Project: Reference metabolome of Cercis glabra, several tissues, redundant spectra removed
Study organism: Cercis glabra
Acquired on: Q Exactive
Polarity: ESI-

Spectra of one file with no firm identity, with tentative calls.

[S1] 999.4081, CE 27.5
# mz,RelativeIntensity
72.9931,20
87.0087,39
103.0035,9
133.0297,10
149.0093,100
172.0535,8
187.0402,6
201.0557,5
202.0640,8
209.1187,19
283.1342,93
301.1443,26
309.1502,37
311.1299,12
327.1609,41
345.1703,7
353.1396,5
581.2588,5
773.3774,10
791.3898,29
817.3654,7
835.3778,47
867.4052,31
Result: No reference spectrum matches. No confident formula. By mass alone: 103.0035 C3H3O4-, 87.0087 C3H3O3-, 72.9931 C2HO3-.

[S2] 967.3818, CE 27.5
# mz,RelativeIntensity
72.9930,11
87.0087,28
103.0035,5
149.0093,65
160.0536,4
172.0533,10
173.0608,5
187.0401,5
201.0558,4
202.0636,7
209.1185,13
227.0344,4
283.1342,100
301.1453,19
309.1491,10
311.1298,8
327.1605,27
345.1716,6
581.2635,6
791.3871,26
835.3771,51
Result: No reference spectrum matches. No confident formula. By mass alone: 87.0087 C3H3O3-, 72.9930 C2HO3-.

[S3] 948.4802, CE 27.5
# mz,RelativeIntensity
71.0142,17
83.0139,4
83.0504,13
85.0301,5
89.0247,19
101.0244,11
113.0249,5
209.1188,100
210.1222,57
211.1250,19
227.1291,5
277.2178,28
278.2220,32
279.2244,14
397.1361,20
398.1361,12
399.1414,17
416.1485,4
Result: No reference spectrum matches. No confident formula. By mass alone: 113.0249 C5H5O3-, 101.0244 C4H5O3-, 89.0247 C3H5O3-, 83.0504 C5H7O-, 71.0142 C3H3O2-.

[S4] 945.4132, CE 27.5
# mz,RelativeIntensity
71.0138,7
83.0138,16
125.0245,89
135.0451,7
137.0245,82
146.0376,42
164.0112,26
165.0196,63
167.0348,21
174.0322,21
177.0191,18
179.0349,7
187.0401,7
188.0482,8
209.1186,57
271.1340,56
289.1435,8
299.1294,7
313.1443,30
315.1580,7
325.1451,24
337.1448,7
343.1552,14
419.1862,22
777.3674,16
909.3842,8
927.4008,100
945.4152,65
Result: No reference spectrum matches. No confident formula. By mass alone: 125.0245 C6H5O3-, 83.0138 C4H3O2-, 71.0138 C3H3O2-.

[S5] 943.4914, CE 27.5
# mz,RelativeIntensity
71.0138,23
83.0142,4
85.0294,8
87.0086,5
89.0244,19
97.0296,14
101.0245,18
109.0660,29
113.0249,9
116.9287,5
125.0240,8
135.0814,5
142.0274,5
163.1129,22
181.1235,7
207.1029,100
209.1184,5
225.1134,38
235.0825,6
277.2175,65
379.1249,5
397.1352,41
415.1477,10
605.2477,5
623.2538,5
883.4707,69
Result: Best ion formula, uncertain: C47H75O19-. (p = 0.81).
Peak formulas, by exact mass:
883.4707 C45H71O17-
623.2538 C27H43O16-
605.2477 C27H41O15-
397.1352 C15H25O12-
379.1249 C15H23O11-
277.2175 C18H29O2-
235.0825 C9H15O7-
225.1134 C12H17O4-
209.1184 C12H17O3-
207.1029 C12H15O3-
181.1235 C11H17O2-
163.1129 C11H15O-
135.0814 C9H11O-
125.0240 C6H5O3-
113.0249 C5H5O3-
109.0660 C7H9O-
101.0245 C4H5O3-
97.0296 C5H5O2-
89.0244 C3H5O3-
87.0086 C3H3O3-
85.0294 C4H5O2-
83.0142 C4H3O2-
71.0138 C3H3O2-

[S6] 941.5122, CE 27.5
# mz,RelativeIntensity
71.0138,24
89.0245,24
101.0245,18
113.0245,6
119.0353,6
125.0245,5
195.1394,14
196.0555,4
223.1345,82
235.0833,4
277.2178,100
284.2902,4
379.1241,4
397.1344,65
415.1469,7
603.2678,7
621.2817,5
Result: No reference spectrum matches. No confident formula. By mass alone: 119.0353 C4H7O4-, 113.0245 C5H5O3-, 101.0245 C4H5O3-, 89.0245 C3H5O3-, 71.0138 C3H3O2-.

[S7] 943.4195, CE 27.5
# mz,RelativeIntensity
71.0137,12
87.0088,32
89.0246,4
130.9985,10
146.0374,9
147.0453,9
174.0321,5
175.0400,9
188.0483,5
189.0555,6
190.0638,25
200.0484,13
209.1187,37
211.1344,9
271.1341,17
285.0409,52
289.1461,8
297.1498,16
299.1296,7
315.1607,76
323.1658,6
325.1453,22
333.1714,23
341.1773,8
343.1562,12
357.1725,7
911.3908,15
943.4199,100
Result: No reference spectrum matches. No confident formula. By mass alone: 89.0246 C3H5O3-, 87.0088 C3H3O3-, 71.0137 C3H3O2-.

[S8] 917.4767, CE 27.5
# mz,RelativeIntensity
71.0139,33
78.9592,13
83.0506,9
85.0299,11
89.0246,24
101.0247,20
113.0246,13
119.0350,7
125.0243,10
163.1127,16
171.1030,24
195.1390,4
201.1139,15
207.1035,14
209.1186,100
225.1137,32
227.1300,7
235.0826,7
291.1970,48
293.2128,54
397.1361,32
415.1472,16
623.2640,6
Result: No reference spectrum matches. No confident formula. By mass alone: 171.1030 C9H15O3-, 113.0246 C5H5O3-, 101.0247 C4H5O3-, 89.0246 C3H5O3-, 85.0299 C4H5O2-, 83.0506 C5H7O-, 71.0139 C3H3O2-.

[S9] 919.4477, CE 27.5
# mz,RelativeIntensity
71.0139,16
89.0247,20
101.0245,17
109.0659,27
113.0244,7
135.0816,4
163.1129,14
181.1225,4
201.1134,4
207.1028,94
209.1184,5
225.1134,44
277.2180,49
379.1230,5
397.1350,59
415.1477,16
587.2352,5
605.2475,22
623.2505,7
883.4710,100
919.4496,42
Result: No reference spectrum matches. No confident formula. Mass differences fit HCl to 883.4710. By mass alone: 163.1129 C11H15O-, 113.0244 C5H5O3-, 109.0659 C7H9O-, 101.0245 C4H5O3-, 89.0247 C3H5O3-, 71.0139 C3H3O2-.

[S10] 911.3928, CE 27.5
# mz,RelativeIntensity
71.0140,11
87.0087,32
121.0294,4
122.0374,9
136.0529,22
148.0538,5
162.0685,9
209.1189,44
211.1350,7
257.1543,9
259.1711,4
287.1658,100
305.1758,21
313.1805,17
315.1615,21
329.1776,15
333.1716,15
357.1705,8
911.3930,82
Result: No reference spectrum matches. No confident formula. By mass alone: 87.0087 C3H3O3-, 71.0140 C3H3O2-.

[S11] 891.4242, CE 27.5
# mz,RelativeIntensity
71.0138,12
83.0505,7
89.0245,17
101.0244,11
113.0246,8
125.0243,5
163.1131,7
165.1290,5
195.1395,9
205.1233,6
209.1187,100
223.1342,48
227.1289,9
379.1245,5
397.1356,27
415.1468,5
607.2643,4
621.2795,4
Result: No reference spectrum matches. No confident formula. By mass alone: 163.1131 C11H15O-, 113.0246 C5H5O3-, 101.0244 C4H5O3-, 89.0245 C3H5O3-, 83.0505 C5H7O-, 71.0138 C3H3O2-.

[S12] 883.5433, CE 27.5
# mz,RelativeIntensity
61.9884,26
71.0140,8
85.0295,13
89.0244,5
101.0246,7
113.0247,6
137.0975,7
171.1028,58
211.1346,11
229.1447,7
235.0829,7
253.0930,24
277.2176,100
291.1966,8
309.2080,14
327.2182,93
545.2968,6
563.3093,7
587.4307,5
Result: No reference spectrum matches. No confident formula. By mass alone: 171.1028 C9H15O3-, 137.0975 C9H13O-, 113.0247 C5H5O3-, 101.0246 C4H5O3-, 85.0295 C4H5O2-, 71.0140 C3H3O2-.

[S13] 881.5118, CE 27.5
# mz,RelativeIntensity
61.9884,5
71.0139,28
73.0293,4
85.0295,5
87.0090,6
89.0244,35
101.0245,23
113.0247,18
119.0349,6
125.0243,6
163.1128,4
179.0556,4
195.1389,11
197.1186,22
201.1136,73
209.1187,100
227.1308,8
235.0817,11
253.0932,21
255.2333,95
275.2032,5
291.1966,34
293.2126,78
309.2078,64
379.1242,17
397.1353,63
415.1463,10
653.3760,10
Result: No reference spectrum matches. No confident formula. By mass alone: 125.0243 C6H5O3-, 113.0247 C5H5O3-, 101.0245 C4H5O3-, 89.0244 C3H5O3-, 87.0090 C3H3O3-, 85.0295 C4H5O2-, 71.0139 C3H3O2-.

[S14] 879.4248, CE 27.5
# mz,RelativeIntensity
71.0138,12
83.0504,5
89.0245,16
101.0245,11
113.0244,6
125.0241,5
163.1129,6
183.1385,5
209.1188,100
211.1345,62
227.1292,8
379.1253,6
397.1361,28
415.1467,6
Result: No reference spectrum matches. No confident formula. By mass alone: 163.1129 C11H15O-, 113.0244 C5H5O3-, 101.0245 C4H5O3-, 89.0245 C3H5O3-, 83.0504 C5H7O-, 71.0138 C3H3O2-.

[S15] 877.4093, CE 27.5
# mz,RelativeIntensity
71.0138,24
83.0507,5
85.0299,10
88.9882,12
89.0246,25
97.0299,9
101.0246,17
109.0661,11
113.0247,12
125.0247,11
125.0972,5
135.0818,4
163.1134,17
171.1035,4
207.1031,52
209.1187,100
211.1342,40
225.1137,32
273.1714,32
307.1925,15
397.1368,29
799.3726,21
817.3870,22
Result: Best ion formula, uncertain: C41H65O20-. (p = 0.76).
Peak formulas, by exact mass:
817.3870 C39H61O18-
397.1368 C15H25O12-
307.1925 C18H27O4-
273.1714 C14H25O5-
225.1137 C12H17O4-
211.1342 C12H19O3-
209.1187 C12H17O3-
207.1031 C12H15O3-
171.1035 C9H15O3-
163.1134 C11H15O-
135.0818 C9H11O-
125.0972 C8H13O-
125.0247 C6H5O3-
113.0247 C5H5O3-
109.0661 C7H9O-
101.0246 C4H5O3-
97.0299 C5H5O2-
89.0246 C3H5O3-
88.9882 C2HO4-
85.0299 C4H5O2-
83.0507 C5H7O-
71.0138 C3H3O2-

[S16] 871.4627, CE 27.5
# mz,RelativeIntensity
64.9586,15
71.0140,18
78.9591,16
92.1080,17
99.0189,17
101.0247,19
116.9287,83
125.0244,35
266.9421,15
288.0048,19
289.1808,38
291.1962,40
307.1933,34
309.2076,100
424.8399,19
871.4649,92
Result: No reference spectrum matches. No confident formula. By mass alone: 125.0244 C6H5O3-, 101.0247 C4H5O3-, 71.0140 C3H3O2-.

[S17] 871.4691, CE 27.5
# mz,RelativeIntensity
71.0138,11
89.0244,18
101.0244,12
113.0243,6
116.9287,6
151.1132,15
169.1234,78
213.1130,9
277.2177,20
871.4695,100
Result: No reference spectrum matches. No confident formula. By mass alone: 169.1234 C10H17O2-, 151.1132 C10H15O-, 113.0243 C5H5O3-, 101.0244 C4H5O3-, 89.0244 C3H5O3-, 71.0138 C3H3O2-.

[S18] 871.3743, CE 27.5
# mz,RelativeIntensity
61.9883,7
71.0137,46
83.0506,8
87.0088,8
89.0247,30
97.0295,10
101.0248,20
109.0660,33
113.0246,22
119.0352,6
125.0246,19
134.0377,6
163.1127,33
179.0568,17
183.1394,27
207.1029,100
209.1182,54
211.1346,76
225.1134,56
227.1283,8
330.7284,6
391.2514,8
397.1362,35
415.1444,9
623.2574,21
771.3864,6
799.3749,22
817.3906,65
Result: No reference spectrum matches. No confident formula. By mass alone: 125.0246 C6H5O3-, 119.0352 C4H7O4-, 113.0246 C5H5O3-, 109.0660 C7H9O-, 101.0248 C4H5O3-, 97.0295 C5H5O2-, 89.0247 C3H5O3-, 87.0088 C3H3O3-, 83.0506 C5H7O-, 71.0137 C3H3O2-.

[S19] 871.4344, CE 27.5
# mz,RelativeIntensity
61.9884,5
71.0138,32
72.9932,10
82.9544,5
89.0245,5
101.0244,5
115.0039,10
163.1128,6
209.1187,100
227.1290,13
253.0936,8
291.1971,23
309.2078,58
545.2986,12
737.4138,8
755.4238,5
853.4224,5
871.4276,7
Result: Best ion formula, uncertain: C43H67O18-. (p = 0.65).
Peak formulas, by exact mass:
871.4276 precursor
853.4224 C43H65O17-
755.4238 C39H63O14-
737.4138 C39H61O13-
545.2986 C27H45O11-
309.2078 C18H29O4-
291.1971 C18H27O3-
253.0936 C9H17O8-
227.1290 C12H19O4-
209.1187 C12H17O3-
163.1128 C11H15O-
115.0039 C4H3O4-
101.0244 C4H5O3-
89.0245 C3H5O3-
72.9932 C2HO3-
71.0138 C3H3O2-
